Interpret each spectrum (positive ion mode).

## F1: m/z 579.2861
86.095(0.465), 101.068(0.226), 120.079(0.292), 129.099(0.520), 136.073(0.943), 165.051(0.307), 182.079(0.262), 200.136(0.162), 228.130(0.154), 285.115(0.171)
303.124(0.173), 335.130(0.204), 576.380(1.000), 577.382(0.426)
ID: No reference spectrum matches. Formula: undetermined. Small ions: 86.095 C5H12N+. Often a marker: 86.095 (leucine or isoleucine immonium); isomers are possible. Retention 229 s.

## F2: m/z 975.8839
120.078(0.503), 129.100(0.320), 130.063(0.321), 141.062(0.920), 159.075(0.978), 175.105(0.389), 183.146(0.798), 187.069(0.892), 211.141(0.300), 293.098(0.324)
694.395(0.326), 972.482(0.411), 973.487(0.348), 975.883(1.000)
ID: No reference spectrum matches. Formula: undetermined. Retention 230 s.

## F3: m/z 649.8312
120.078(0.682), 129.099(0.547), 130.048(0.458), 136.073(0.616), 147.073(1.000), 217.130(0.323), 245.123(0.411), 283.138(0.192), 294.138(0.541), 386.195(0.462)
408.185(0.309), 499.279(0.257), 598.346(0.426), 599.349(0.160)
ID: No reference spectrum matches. Formula: undetermined. Retention 231 s.

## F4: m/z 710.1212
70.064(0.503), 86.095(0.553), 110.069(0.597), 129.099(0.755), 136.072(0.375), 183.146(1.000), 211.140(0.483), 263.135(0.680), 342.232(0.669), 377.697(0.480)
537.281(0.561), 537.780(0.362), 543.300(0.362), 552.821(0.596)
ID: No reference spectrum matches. Formula: undetermined. Small ions: 86.095 C5H12N+, 70.064 C4H8N+. Often a marker: 86.095 (leucine or isoleucine immonium), 70.064 (proline immonium); isomers are possible. Retention 231 s.

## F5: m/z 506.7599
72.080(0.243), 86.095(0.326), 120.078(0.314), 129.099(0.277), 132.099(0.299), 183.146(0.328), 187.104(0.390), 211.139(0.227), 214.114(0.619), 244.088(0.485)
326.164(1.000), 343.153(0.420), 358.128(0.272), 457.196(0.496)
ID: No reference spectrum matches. Formula: undetermined. Small ions: 86.095 C5H12N+, 72.080 C4H10N+. Often a marker: 86.095 (leucine or isoleucine immonium); isomers are possible. Retention 232 s.

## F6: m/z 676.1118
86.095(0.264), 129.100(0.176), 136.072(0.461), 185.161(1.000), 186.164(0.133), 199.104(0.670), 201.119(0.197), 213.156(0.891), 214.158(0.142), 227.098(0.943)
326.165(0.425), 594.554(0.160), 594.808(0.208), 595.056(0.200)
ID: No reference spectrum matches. Formula: undetermined. Small ions: 86.095 C5H12N+. Often a marker: 86.095 (leucine or isoleucine immonium); isomers are possible. Retention 233 s.

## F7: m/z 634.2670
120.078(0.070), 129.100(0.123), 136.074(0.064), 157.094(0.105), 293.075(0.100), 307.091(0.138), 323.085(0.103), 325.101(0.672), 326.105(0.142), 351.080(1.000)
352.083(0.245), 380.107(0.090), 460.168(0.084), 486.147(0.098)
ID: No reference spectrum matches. Formula: undetermined. Retention 233 s.

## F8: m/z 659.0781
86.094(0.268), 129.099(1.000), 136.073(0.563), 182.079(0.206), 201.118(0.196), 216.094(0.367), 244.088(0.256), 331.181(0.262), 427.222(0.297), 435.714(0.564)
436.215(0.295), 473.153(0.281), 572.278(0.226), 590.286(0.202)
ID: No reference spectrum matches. Formula: undetermined. Retention 234 s.

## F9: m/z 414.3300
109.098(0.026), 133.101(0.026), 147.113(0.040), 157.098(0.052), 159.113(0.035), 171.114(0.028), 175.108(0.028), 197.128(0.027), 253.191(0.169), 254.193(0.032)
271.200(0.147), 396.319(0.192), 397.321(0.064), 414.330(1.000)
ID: The ion is C27H44NO2+. This scan alone may not settle the call. Retention 235 s.

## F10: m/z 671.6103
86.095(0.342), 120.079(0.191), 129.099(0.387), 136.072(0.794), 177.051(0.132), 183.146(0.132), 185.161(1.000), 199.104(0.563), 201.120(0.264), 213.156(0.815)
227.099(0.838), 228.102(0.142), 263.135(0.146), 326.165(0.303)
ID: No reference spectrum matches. Formula: undetermined. Small ions: 86.095 C5H12N+. Often a marker: 86.095 (leucine or isoleucine immonium); isomers are possible. Retention 235 s.

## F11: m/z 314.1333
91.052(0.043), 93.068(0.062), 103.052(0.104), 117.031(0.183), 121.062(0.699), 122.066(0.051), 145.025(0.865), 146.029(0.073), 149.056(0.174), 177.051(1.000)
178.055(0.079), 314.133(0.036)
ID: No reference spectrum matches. Candidate ion formulas, none certain: C13H20N3O6+, score 0.21. Retention 235 s.

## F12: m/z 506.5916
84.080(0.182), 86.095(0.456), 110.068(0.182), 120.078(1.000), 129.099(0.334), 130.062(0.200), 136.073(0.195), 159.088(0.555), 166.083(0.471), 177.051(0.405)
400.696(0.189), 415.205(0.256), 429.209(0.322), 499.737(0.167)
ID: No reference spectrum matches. Formula: undetermined. Small ions: 86.095 C5H12N+, 84.080 C5H10N+. Often a marker: 86.095 (leucine or isoleucine immonium), 84.080 (lysine or pipecolate immonium); isomers are possible. Retention 236 s.

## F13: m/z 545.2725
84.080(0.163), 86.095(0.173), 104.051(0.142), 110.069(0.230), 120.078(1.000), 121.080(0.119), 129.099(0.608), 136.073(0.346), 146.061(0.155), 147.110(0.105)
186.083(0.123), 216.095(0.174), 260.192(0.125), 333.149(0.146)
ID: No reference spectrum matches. Formula: undetermined. Small ions: 147.110 C6H15N2O2+, 86.095 C5H12N+, 84.080 C5H10N+. Often a marker: 86.095 (leucine or isoleucine immonium), 84.080 (lysine or pipecolate immonium); isomers are possible. Retention 236 s.

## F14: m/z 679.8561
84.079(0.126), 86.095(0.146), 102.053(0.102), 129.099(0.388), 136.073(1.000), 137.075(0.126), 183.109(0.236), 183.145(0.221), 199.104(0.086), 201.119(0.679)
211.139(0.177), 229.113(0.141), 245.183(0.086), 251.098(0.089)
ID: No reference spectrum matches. Formula: undetermined. Small ions: 102.053 C4H8NO2+, 86.095 C5H12N+, 84.079 C5H10N+. Retention 238 s.

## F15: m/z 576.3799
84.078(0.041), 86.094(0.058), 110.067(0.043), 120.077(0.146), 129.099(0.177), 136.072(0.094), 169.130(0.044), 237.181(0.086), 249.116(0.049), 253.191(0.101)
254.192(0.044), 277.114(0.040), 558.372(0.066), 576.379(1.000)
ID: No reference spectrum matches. Formula: undetermined. Mass differences fit H2O to 558.372. Small ions: 86.094 C5H12N+. Often a marker: 86.094 (leucine or isoleucine immonium); isomers are possible. Retention 238 s.

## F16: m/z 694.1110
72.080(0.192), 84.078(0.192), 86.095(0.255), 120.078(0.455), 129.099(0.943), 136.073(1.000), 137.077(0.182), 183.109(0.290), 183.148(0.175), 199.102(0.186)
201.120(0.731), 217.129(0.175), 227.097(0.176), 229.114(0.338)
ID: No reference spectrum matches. Formula: undetermined. Small ions: 86.095 C5H12N+, 72.080 C4H10N+. Often a marker: 86.095 (leucine or isoleucine immonium); isomers are possible. Retention 238 s.

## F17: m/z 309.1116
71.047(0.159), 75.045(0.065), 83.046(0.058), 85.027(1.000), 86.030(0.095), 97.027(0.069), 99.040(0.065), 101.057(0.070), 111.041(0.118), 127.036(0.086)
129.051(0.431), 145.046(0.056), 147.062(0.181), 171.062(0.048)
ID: Ion formula probably C19H17O4+. Possibly formed in the source. (p = 0.64). Retention 240 s.
Annotated peaks: m/z 97.027 C5H5O2+; m/z 85.027 C4H5O2+; m/z 75.045 C3H7O2+; m/z 71.047 C4H7O+

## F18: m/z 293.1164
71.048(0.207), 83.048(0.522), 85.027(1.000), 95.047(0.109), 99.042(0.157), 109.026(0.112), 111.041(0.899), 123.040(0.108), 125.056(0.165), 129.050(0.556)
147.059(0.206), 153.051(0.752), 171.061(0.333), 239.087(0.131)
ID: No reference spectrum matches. Formula: undetermined. Mass differences fit C6H10O4 to 147.059. Retention 242 s.

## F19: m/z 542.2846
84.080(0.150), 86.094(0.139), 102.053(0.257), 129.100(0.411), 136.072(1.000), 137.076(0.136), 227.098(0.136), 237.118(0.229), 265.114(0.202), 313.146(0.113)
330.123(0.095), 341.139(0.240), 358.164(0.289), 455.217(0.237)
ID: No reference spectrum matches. Formula: undetermined. Small ions: 102.053 C4H8NO2+, 84.080 C5H10N+. Retention 242 s.

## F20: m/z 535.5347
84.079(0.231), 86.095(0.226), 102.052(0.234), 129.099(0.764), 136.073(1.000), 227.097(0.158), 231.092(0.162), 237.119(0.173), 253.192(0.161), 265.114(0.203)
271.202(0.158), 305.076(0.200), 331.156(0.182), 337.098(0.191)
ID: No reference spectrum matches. Formula: undetermined. Small ions: 86.095 C5H12N+, 84.079 C5H10N+. Often a marker: 86.095 (leucine or isoleucine immonium), 84.079 (lysine or pipecolate immonium); isomers are possible. Retention 245 s.

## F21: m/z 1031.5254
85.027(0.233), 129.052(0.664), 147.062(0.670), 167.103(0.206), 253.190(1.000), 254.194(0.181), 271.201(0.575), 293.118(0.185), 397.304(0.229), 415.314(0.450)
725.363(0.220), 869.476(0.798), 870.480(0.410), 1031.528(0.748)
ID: Likely formula C51H84O22 ([M+H-H2O]+, ion C51H83O21+). This scan alone may not settle the call. (p = 0.84). Retention 247 s.
Chance of each structure: 25% Protodioscin, CC(CCC1(O)OC2CC3C4CC=C5CC(OC6OC(CO)C(OC7OC(C)C(O)C(O)C7O)C(O)C6OC6OC(C)C(O)C(O)C6O)CCC5(C)C4CCC3(C)C2C1C)COC1OC(CO)C(O)C(O)C1O as [M+H-H2O]+; 7% Pseudoprotodioscin, CC1=C(CCC(C)COC2OC(CO)C(O)C(O)C2O)OC2CC3C4CC=C5CC(OC6OC(CO)C(OC7OC(C)C(O)C(O)C7O)C(O)C6OC6OC(C)C(O)C(O)C6O)CCC5(C)C4CCC3(C)C12 as [M+H]+; 7% CC1=C(CCC(C)COC2OC(CO)C(O)C(O)C2O)OC2CC3C4CC=C5CC(OC6OC(CO)C(O)C(OC7OC(C)C(O)C(O)C7O)C6OC6OC(C)C(O)C(O)C6O)CCC5(C)C4CCC3(C)C12 as [M+H]+; 4% CC(CCC1(O)OC2CC3C4CC=C5CC(OC6OC(CO)C(O)C(OC7OC(C)C(O)C(O)C7O)C6OC6OC(C)C(O)C(O)C6O)CCC5(C)C4CCC3(C)C2C1C)COC1OC(CO)C(O)C(O)C1O as [M+H-H2O]+; 57% other
Annotated peaks: m/z 1031.528 C51H83O21+ (precursor); m/z 869.476 C45H73O16+; m/z 725.363 C37H57O14+; m/z 415.314 C27H43O3+; m/z 397.304 C27H41O2+; m/z 293.118 C12H21O8+; m/z 271.201 C19H27O+; m/z 129.052 C6H9O3+; m/z 85.027 C4H5O2+

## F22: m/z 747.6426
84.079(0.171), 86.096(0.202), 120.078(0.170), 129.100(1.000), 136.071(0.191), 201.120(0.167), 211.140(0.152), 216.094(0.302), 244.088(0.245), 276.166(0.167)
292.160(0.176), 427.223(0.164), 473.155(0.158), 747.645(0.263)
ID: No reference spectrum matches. Formula: undetermined. Small ions: 86.096 C5H12N+, 84.079 C5H10N+. Often a marker: 86.096 (leucine or isoleucine immonium), 84.079 (lysine or pipecolate immonium); isomers are possible. Retention 247 s.

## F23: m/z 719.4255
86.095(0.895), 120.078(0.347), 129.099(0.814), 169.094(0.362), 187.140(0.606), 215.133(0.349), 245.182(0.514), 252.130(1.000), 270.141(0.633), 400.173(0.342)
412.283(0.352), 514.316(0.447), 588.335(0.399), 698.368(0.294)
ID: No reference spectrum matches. Formula: undetermined. Small ions: 86.095 C5H12N+. Often a marker: 86.095 (leucine or isoleucine immonium); isomers are possible. Retention 247 s.

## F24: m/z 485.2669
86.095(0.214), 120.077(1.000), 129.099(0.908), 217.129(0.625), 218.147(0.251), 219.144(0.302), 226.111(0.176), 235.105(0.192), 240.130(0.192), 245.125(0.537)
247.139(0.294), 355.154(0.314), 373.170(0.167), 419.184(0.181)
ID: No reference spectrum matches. Formula: undetermined. Small ions: 86.095 C5H12N+. Often a marker: 86.095 (leucine or isoleucine immonium); isomers are possible. Retention 247 s.

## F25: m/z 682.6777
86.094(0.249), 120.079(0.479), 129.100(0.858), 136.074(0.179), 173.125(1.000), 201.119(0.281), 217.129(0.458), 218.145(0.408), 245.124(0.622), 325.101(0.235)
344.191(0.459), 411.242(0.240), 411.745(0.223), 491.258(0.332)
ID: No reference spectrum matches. Formula: undetermined. Small ions: 86.094 C5H12N+. Often a marker: 86.094 (leucine or isoleucine immonium); isomers are possible. Retention 248 s.

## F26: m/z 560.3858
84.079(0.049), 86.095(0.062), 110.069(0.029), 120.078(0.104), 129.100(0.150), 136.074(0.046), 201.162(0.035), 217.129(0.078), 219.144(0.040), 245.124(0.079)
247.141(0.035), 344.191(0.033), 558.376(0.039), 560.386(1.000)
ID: Ion formula probably C33H54NO6+. This scan alone may not settle the call. (p = 0.68). Retention 249 s.
Annotated peaks: m/z 560.386 C33H54NO6+ (precursor); m/z 201.162 C15H21+; m/z 86.095 C5H12N+; m/z 84.079 C5H10N+

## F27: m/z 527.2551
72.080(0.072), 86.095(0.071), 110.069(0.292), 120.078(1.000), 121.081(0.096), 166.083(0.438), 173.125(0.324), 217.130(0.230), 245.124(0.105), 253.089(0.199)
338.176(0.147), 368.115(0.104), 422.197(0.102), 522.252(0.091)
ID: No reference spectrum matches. Formula: undetermined. Small ions: 86.095 C5H12N+, 72.080 C4H10N+. Retention 249 s.

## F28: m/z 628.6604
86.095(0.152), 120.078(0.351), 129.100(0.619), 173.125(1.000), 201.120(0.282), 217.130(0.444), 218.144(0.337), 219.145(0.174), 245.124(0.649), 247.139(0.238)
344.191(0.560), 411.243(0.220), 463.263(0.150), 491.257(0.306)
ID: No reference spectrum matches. Formula: undetermined. Small ions: 86.095 C5H12N+. Often a marker: 86.095 (leucine or isoleucine immonium); isomers are possible. Retention 250 s.

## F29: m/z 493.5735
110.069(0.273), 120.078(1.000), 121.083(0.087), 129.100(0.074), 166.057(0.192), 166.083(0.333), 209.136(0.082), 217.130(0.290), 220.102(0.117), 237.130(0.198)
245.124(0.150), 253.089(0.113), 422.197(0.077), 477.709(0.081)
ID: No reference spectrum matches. Formula: undetermined. Retention 251 s.

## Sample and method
Species: Solanum tuberosum
MS platform: maXis
Preparation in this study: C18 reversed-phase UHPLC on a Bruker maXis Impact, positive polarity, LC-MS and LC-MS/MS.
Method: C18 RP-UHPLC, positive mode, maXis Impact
Data set: Food potato 2018
